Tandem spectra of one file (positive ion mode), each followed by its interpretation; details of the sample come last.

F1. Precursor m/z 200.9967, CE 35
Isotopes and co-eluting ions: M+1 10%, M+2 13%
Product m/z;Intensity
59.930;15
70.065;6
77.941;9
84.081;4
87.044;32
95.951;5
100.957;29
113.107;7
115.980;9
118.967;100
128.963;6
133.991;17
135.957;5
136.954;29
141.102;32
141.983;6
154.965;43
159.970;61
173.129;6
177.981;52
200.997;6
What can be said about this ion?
Reads as inorganic or metal-containing ion. (p = 0.80). Retention time: 405 s.

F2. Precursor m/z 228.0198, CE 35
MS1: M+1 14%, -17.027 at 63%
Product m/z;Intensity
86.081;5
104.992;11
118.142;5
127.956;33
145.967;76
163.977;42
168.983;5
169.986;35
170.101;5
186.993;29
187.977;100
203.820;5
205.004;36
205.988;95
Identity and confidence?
Reads as inorganic or metal-containing ion. (p = 0.80). Retention time: 412 s.

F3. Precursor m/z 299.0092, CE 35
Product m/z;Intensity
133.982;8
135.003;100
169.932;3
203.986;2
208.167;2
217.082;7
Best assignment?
Tentative formulas, best first: C7H12N2O7PS+ (63% of fragment height). Retention time: 421 s.

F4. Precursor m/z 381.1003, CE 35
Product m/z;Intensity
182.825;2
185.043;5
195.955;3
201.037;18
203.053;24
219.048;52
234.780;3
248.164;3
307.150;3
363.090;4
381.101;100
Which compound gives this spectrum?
Likely Lactobionic acid, O=C(O)C(O)C(O)C(OC1OC(CO)C(O)C(O)C1O)C(O)CO or a close isomer (C12H22O12, [M+Na]+). Class: Fatty Acyls. (p = 0.87) The spectrum may be mixed. Retention time: 477 s.
Peak formulas, by exact mass: 381.101 C12H22NaO12+ precursor; 363.090 C12H20NaO11+ loss of H2O; 219.048 C6H12NaO7+ loss of C6H10O5; 203.053 C6H12NaO6+ loss of C6H10O6; 201.037 C6H10NaO6+ loss of C6H12O6; 185.043 C6H10NaO5+ loss of C6H12O7
Chance of each structure for C12H22O12 [M+Na]+: Lactobionic acid, O=C(O)C(O)C(O)C(OC1OC(CO)C(O)C(O)C1O)C(O)CO: 0.87; not listed: 0.13

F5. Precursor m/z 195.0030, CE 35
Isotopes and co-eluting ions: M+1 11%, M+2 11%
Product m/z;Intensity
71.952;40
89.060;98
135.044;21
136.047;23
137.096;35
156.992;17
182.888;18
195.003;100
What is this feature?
The ion is C3H9NaO6P+. May be an in-source fragment. Much of the strong signal is not assigned to this ion. Retention time: 503 s.

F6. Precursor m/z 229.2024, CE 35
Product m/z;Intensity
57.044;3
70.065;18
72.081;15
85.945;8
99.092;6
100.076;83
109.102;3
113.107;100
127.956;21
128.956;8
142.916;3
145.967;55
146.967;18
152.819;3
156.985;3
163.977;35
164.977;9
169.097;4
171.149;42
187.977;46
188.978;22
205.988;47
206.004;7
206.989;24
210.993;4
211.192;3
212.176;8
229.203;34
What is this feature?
Small ions: 171.149 C9H19N2O+, 113.107 C6H13N2+, 100.076 C5H10NO+, 99.092 C5H11N2+, 72.081 C4H10N+, 70.065 C4H8N+. The spectrum may be mixed. Retention time: 512 s.

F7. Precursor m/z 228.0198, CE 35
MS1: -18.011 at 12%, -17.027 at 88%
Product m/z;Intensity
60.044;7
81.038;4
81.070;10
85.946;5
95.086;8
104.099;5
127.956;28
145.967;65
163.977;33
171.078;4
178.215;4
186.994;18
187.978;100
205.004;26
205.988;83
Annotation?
Reads as inorganic or metal-containing ion. (p = 0.80). Retention time: 646 s.

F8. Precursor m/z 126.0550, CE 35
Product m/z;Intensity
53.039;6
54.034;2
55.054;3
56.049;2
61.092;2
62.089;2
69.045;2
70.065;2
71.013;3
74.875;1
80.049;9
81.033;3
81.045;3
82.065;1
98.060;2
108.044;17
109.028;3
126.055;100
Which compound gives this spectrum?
Likely formula C6H7NO2 ([M+H]+, ion C6H8NO2+). (p = 0.89) The spectrum may be mixed. Retention time: 658 s.
Peak formulas, by exact mass: 126.055 C6H8NO2+ precursor; 109.028 C6H5O2+ loss of NH3; 108.044 C6H6NO+ loss of H2O; 98.060 C5H8NO+ loss of CO; 82.065 C5H8N+ loss of CO2; 81.033 C5H5O+ loss of CH3NO; 80.049 C5H6N+ loss of CH2O2; 71.013 C3H3O2+ loss of C3H5N; 70.065 C4H8N+ loss of C2O2; 56.049 C3H6N+ loss of C3H2O2; 55.054 C4H7+ loss of C2HNO2; 54.034 C3H4N+ loss of C3H4O2; 53.039 C4H5+ loss of C2H3NO2
Chance of each structure for C6H7NO2 [M+H]+: 4-Aminocatechol, Nc1ccc(O)c(O)c1: 0.13; 3-aminobenzene-1,2-diol, Nc1cccc(O)c1O: 0.03; 4-aminobenzene-1,3-diol, Nc1ccc(O)cc1O: 0.03; not listed: 0.81

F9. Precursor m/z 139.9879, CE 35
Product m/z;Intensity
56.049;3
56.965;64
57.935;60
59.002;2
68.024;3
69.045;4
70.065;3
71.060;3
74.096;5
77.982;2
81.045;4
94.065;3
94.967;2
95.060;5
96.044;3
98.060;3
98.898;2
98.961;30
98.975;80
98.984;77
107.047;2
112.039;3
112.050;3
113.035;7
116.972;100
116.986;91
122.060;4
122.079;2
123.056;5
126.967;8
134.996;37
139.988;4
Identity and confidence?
Reads as inorganic or metal-containing ion. (p = 0.80) The spectrum may be mixed. Retention time: 684 s.

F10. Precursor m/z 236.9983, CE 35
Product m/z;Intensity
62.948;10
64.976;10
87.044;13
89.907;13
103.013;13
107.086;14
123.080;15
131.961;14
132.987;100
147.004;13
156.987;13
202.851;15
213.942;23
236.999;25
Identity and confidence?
Reads as inorganic or metal-containing ion. (p = 0.65). Retention time: 721 s.

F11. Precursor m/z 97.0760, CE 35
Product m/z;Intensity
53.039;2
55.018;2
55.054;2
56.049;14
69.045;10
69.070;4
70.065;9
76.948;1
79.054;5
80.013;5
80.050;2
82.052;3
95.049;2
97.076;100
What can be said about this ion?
The ion is C5H9N2+. A better scan would help confirm this. (p = 0.98) The spectrum may be mixed. Retention time: 812 s.
Peak formulas, by exact mass: 97.076 C5H9N2+ precursor; 80.050 C5H6N+ loss of NH3; 70.065 C4H8N+ loss of HCN; 69.045 C3H5N2+ loss of C2H4; 56.049 C3H6N+ loss of C2H3N; 55.054 C4H7+ loss of CH2N2; 53.039 C4H5+ loss of CH4N2

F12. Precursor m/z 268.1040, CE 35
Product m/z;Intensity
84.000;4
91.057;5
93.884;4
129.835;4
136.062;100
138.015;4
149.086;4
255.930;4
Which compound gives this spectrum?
Tentative composition C10H14N5O4+. (p = 0.84). Retention time: 900 s.
Peak formulas, by exact mass: 136.062 C5H6N5+ loss of C5H8O4
Chance of each structure for C10H13N5O4 [M+H]+: 2-(hydroxymethyl)-5-(2-imino-1H-purin-9-yl)oxolane-3,4-diol, N=c1nc2c(c[nH]1)ncn2C1OC(CO)C(O)C1O: 0.14; Adenosine, Nc1ncnc2c1ncn2C1OC(CO)C(O)C1O: 0.09; 2-(6-aminopurin-9-yl)oxane-3,4,5-triol, Nc1ncnc2c1ncn2C1OCC(O)C(O)C1O: 0.05; not listed: 0.72

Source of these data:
Sample origin: Homo sapiens
Acquired on: Thermo Orbitrap Fusion Lumos Tribrid
Sample: clinical group: leukemia; method: HILIC positive mode; material: pre-infusion CD19 CAR-T cells; sample source: CAR-T cells; outcome: Short term responders
Data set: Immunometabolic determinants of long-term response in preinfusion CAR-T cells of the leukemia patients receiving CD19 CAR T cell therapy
